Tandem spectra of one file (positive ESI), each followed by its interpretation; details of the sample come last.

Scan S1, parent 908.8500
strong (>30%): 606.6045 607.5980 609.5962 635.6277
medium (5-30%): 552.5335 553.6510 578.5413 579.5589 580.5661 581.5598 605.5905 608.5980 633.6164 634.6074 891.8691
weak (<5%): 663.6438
Tentative composition C57H112NO6+. What was isolated is the M+2 isotope of that ion. Estimated probability 0.63. Retention time: 71.7 min.

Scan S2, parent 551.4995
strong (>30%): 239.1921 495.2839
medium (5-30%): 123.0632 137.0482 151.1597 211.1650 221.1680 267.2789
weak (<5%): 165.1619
Tentative composition C35H67O4+. This scan alone may not settle the call. Retention time: 71.3 min.

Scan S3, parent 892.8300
strong (>30%): 591.5676 [C39H75O3+] 593.5708 605.5750 619.5874
medium (5-30%): 551.5308 565.5405 577.5253 579.5545 633.6047 875.8469
Tentative composition C56H110NO6+. Estimated probability 0.75. Retention time: 71.0 min.

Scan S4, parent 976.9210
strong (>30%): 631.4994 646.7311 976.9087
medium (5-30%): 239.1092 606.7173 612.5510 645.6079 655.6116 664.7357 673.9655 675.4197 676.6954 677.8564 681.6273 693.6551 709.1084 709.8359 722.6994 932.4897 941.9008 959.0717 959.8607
Tentative composition C62H122NO6+. Retention time: 72.0 min.

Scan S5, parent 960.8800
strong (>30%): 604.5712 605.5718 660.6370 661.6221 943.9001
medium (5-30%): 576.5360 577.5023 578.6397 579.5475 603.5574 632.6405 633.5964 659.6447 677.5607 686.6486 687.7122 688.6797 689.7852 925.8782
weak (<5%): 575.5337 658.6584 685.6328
Tentative composition C61H116NO6+. What was isolated is the M+2 isotope of that ion. Estimated probability 0.79. Retention time: 71.3 min.

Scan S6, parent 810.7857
strong (>30%): 184.0314 537.5430 630.6880 [C44H88N+] 751.6461
medium (5-30%): 185.0445 523.6559 551.5466 565.5557 [C37H73O3+] 625.6282 627.6340 631.7181 632.7073 [C44H90N+] 648.6771 752.6727 793.7214
weak (<5%): 618.7819 750.5859 792.7775 [C51H102NO4+ loss of H2O]
Tentative composition C51H104NO5+. This scan alone may not settle the call. Estimated probability 0.74. Retention time: 71.9 min.

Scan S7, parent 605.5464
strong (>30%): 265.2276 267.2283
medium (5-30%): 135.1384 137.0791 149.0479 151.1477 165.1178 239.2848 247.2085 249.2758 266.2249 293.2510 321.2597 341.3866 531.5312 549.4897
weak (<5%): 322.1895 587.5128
Tentative composition C39H73O4+. This scan alone may not settle the call. Retention time: 71.2 min.

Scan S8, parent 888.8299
strong (>30%): 589.5437 615.5568 871.8541
medium (5-30%): 283.0385 563.5482 566.5804 [C37H76NO2+] 575.6252 591.5781 601.5313 603.5458 604.5789 605.6584 [C42H85O+] 606.6332 617.5983 628.6519 629.5477 853.8804 870.7303
weak (<5%): 505.1708 561.5791 567.6085 [C38H79O2+] 632.6152
Tentative composition C57H110NO5+. Estimated probability 0.57. Retention time: 71.0 min.

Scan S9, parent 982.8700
strong (>30%): 635.6172 965.8593 [C63H113O6+ loss of NH3]
medium (5-30%): 313.1624 [C16H25O6+] 625.5177 [C41H69O4+] 653.5529 [C43H73O4+] 661.7041 681.5772 [C45H77O4+] 709.6489 [C48H85O3+]
Tentative composition C63H116NO6+. Estimated probability 0.87. Retention time: 71.6 min.

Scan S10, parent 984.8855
strong (>30%): 601.5263 685.6429 [C46H85O3+] 687.6489 [C42H87O6+] 967.8773
medium (5-30%): 575.4848 603.5522 [C36H75O6+] 629.6088 [C39H81O5+] 657.6257 659.6213 [C40H83O6+] 662.7264 663.6755 [C48H87+] 683.6538 [C43H87O5+] 711.7485 713.7159 [C49H93O2+] 949.9638
weak (<5%): 631.5648 [C41H75O4+]
Tentative composition C63H118NO6+. Estimated probability 0.78. Retention time: 71.4 min.

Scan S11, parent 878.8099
strong (>30%): 577.5399 579.5372 [C37H71O4+] 605.5703
medium (5-30%): 551.5195 578.5556 607.5851 861.8078
weak (<5%): 580.1902
Tentative composition C55H108NO6+. Estimated probability 0.83. Retention time: 71.3 min.

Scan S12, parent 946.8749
strong (>30%): 577.5673 645.6162 [C43H81O3+] 647.6216 673.6345 [C41H85O6+] 929.8959 946.8813 [C60H116NO6+ (precursor)]
medium (5-30%): 549.5826 563.5306 589.6014 591.5677 [C39H75O3+] 605.5753 617.5723 [C37H77O6+] 619.6641 631.5615 [C41H75O4+] 633.6729 659.6166 [C40H83O6+] 661.7201 [C46H93O+] 675.7433 687.7428 [C48H95O+]
weak (<5%): 603.5780 701.7887 [C50H101+]
Tentative composition C60H116NO6+. Estimated probability 0.74. Retention time: 72.1 min.

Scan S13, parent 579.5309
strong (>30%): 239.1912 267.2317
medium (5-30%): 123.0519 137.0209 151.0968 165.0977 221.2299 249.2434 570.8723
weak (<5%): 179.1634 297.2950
Ion formula C37H71O4+; adduct and structure open. This scan alone may not settle the call. Retention time: 71.6 min.

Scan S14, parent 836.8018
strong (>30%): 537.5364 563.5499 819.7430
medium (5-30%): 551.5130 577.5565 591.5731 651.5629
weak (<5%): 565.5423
Tentative composition C53H106NO5+. Retention time: 71.1 min.

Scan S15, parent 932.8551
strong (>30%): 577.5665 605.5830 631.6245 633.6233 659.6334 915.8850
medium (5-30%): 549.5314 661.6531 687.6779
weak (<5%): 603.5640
Ion formula C59H114NO6+; adduct and structure open. This scan alone may not settle the call. Retention time: 71.3 min.

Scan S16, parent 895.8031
strong (>30%): 565.5632 [C41H73+]
medium (5-30%): 313.2091 593.6332 594.5803 607.6365 [C41H83O2+] 608.5850 611.5772 [C42H75O2+] 625.5690 [C39H77O5+] 627.6426 [C44H83O+] 639.5852 [C40H79O5+] 653.5759 655.5960 [C44H79O3+] 877.8940
weak (<5%): 592.6069 595.6038 [C39H79O3+] 621.6988
Likely formula C59H106O5 ([M+H]+, ion C59H107O5+). This scan alone may not settle the call. Estimated probability 0.84. Retention time: 71.2 min.

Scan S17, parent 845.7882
strong (>30%): 563.5386 [C37H71O3+] 589.5547 [C39H73O3+]
medium (5-30%): 321.2349 577.5406
weak (<5%): 590.2608
Tentative composition C55H105O5+. Another ion of the same compound would help confirm this. Estimated probability 0.59. Retention time: 71.0 min.

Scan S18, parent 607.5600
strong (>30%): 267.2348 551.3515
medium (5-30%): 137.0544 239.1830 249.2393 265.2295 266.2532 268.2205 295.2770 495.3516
Tentative composition C39H75O4+. This scan alone may not settle the call. Retention time: 71.9 min.

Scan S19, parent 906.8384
strong (>30%): 605.5754 607.5907 633.6031
medium (5-30%): 523.4895 551.5015 [C35H67O4+] 577.5345 579.5532 606.5788 661.6490 [C44H85O3+] 889.8386
Tentative composition C57H112NO6+. Estimated probability 0.74. Retention time: 71.6 min.

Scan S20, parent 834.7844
strong (>30%): 183.9913 549.5264 [C36H69O3+] 563.4683 577.5216 [C37H69O4+]
medium (5-30%): 240.2583 474.4391 535.5705 537.5596 [C36H73O2+] 551.6346 561.6243 565.6005 575.5615 578.2625 589.6075 649.6058 [C42H81O4+] 775.6042 776.7886 [C51H102NO3+ loss of C2H2O2] 816.8327 817.8276
weak (<5%): 747.5887
Tentative composition C53H104NO5+. This scan alone may not settle the call. Estimated probability 0.79. Retention time: 71.1 min.

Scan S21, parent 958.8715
strong (>30%): 603.5597 [C36H75O6+] 631.5751 659.6077 941.8702
medium (5-30%): 575.5136 687.6575 [C46H87O3+]
weak (<5%): 577.5229 [C37H69O4+] 657.5975 [C40H81O6+] 685.6258 [C42H85O6+]
Tentative composition C61H116NO6+. Estimated probability 0.90. Retention time: 71.1 min.

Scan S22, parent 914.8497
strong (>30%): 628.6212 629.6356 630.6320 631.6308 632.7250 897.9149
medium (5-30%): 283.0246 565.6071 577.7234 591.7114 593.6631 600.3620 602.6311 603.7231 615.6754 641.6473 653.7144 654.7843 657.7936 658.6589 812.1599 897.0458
Tentative composition C59H112NO5+. Retention time: 72.0 min.

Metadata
Sample origin: Homo sapiens
Acquired on: LTQ Orbitrap Velos
Preparation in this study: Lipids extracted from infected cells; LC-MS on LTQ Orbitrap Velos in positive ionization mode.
Sample: treatment: mock infection; strain: 2B4; dose: MOI 5; material: cells; time: 12 h post-infection; method: lipidomics, positive ionization, LTQ Orbitrap Velos
Study: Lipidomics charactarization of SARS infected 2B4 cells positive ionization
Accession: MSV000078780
